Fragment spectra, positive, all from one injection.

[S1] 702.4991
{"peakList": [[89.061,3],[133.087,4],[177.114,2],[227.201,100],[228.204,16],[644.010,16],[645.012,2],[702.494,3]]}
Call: [M+NH4]+ of C34H68O13; probably CCCCCCCCCCCC(=O)OCCOCCOCCOCCOCCOCCOCCOCCOCCOCCOCCO or a near isomer. Eluted at 7.0 min.
Chance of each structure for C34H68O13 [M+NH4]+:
  74% CCCCCCCCCCCC(=O)OCCOCCOCCOCCOCCOCCOCCOCCOCCOCCOCCO
  26% none of these
Annotated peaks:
  133.087 = C6H13O3+
  227.201 = C14H27O2+
  702.494 = C34H72NO13+ precursor

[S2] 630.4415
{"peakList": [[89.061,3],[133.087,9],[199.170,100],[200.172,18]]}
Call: Likely CCCCCCCCCC(=O)OCCOCCOCCOCCOCCOCCOCCOCCOCCOCCO (C30H60O12, [M+NH4]+). Likely class: Fatty Acyls. Eluted at 6.3 min.
Chance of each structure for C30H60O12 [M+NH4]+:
  74% CCCCCCCCCC(=O)OCCOCCOCCOCCOCCOCCOCCOCCOCCOCCO
  26% none of these
Annotated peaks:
  133.087 = C6H13O3+ (*CCOCCOCCO)
  199.170 = C12H23O2+ (*CCOC(=O)CCCCCCCCC)

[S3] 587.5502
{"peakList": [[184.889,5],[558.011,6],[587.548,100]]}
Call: Composition C36H72N2NaO2+; not identified further. This ion alone may not settle the call. Eluted at 9.7 min.

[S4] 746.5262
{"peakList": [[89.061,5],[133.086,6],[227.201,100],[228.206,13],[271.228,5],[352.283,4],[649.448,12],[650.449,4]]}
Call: [M+NH4]+ of C36H72O14; probably CCCCCCCCCCCC(=O)OCCOCCOCCOCCOCCOCCOCCOCCOCCOCCOCCOCCO or a near isomer. Likely class: Fatty Acyls. Eluted at 7.0 min.
Chance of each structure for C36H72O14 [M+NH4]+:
  70% CCCCCCCCCCCC(=O)OCCOCCOCCOCCOCCOCCOCCOCCOCCOCCOCCOCCO
  30% none of these
Annotated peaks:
  89.061 = C4H9O2+
  133.086 = C6H13O3+
  227.201 = C14H27O2+
  271.228 = C16H31O3+

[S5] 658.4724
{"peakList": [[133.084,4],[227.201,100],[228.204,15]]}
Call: [M+NH4]+ of C32H64O12; probably CCCCCCCCCCCC(=O)OCCOCCOCCOCCOCCOCCOCCOCCOCCOCCO or a near isomer. Likely class: Fatty Acyls. Eluted at 7.0 min.
Chance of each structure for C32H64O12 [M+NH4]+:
  75% CCCCCCCCCCCC(=O)OCCOCCOCCOCCOCCOCCOCCOCCOCCOCCO
  25% none of these
Annotated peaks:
  227.201 = C14H27O2+

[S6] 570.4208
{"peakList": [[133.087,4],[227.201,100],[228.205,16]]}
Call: [M+NH4]+ of C28H56O10; probably CCCCCCCCCCCC(=O)OCCOCCOCCOCCOCCOCCOCCOCCO or a near isomer. Likely class: Fatty Acyls. Eluted at 7.0 min.
Chance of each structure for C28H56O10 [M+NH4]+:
  76% CCCCCCCCCCCC(=O)OCCOCCOCCOCCOCCOCCOCCOCCO
  24% none of these
Annotated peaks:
  133.087 = C6H13O3+
  227.201 = C14H27O2+

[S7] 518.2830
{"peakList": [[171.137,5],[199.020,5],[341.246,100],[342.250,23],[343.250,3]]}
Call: No confident match or formula. Eluted at 5.6 min.

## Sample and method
Organism: Homo sapiens
Instrument: maXis
Study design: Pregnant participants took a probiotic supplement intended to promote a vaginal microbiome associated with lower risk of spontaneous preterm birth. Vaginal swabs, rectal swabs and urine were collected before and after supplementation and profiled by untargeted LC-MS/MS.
Sample metadata: material: urine; method: C18 RP-UHPLC, positive, Bruker maXis Impact; clinical group: pregnant; treatment: after probiotic supplement
Dataset: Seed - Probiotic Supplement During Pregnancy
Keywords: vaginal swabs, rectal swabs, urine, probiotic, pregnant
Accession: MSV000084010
